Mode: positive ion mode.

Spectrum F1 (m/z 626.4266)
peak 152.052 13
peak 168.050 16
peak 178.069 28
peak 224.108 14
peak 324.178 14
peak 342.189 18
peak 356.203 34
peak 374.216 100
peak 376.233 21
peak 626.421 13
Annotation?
No confident formula. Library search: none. Retention time: 11.7 min.

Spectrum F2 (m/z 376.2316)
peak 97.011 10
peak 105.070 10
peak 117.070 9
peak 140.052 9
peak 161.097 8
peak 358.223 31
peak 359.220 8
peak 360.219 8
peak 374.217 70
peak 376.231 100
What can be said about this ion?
Small ions: 117.070 C9H9+, 105.070 C8H9+. Ranked ion formulas (unconfirmed): C18H34NO7+ (score 0.78, explains 57%). The first would be C18H33NO7 as [M+H]+. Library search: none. Retention time: 12.0 min.

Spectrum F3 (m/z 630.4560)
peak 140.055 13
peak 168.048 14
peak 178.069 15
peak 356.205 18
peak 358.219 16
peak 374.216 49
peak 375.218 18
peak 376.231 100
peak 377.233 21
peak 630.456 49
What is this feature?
No confident formula. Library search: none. Retention time: 12.1 min.

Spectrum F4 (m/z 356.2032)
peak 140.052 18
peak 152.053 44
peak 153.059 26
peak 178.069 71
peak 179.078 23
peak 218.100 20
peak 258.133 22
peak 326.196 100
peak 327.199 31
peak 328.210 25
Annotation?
Ranked ion formulas (unconfirmed): C22H30NOS+ (score 0.13, explains 68%). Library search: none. Retention time: 12.1 min.

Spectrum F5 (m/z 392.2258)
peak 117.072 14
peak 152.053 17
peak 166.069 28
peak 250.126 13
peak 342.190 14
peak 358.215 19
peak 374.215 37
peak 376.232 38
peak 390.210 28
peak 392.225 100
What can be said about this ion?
Precursor loses H2O to 374.215. No confident formula. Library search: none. Retention time: 12.4 min.

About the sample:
Organism or sample type: Cyanobacteria
MS platform: maXis
Title: Cyanobacteria Plate 32 33 34
Tags: cyanobacterial extracts
MassIVE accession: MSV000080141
